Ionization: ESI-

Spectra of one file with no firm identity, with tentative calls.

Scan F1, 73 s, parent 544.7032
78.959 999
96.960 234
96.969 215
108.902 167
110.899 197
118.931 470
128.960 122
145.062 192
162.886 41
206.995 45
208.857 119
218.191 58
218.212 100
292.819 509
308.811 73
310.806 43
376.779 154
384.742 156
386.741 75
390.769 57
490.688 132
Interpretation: Reads as inorganic or metal-containing ion. Confidence 0.65.

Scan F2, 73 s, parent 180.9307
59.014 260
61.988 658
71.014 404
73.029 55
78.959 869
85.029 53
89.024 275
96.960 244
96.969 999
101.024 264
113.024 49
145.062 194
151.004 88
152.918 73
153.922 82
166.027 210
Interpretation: No confident match or formula.

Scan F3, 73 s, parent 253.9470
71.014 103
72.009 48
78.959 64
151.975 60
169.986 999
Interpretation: Reads as inorganic or metal-containing ion. Confidence 0.65.

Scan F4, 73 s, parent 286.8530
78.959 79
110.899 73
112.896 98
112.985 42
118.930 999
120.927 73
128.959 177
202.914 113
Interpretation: Reads as inorganic or metal-containing ion. Confidence 0.80.

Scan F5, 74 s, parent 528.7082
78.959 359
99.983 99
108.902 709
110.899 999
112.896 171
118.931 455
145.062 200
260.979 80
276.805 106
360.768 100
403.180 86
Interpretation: Reads as inorganic or metal-containing ion. Confidence 0.65.

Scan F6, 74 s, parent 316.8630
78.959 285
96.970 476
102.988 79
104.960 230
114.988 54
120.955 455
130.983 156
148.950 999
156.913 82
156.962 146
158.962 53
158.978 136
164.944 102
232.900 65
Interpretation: Reads as inorganic or metal-containing ion. Confidence 0.65.

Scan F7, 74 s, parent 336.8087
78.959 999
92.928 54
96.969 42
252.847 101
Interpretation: Reads as inorganic or metal-containing ion. Confidence 0.65.

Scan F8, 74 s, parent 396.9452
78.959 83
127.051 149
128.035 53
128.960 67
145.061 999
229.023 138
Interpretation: Low-mass fragments fit 145.061 C5H9N2O3-, 128.035 C5H6NO3-, 127.051 C5H7N2O2-.

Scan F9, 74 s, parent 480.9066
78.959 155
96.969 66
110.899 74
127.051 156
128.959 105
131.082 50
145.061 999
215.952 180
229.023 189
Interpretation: Low-mass fragments fit 145.061 C5H9N2O3-, 131.082 C5H11N2O2-, 127.051 C5H7N2O2-.

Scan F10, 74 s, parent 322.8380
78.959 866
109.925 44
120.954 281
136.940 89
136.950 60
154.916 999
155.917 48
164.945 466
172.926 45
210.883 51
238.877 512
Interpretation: Reads as inorganic or metal-containing ion. Confidence 0.65.

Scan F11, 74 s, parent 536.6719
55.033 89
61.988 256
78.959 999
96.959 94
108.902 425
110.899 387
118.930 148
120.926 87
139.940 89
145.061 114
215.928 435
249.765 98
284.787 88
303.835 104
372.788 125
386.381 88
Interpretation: Reads as inorganic or metal-containing ion. Confidence 0.65.

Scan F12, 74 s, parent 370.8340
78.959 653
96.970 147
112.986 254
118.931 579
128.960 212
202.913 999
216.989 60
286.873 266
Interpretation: Reads as inorganic or metal-containing ion. Confidence 0.65.

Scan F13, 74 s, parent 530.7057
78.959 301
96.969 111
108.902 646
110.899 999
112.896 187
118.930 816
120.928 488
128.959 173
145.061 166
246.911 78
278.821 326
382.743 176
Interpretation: Reads as inorganic or metal-containing ion. Confidence 0.80.

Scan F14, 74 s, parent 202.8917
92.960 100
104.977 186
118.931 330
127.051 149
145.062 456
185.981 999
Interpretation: Reads as inorganic or metal-containing ion. Confidence 0.65.

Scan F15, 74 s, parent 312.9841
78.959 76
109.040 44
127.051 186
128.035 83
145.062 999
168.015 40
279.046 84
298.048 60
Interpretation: No annotation.
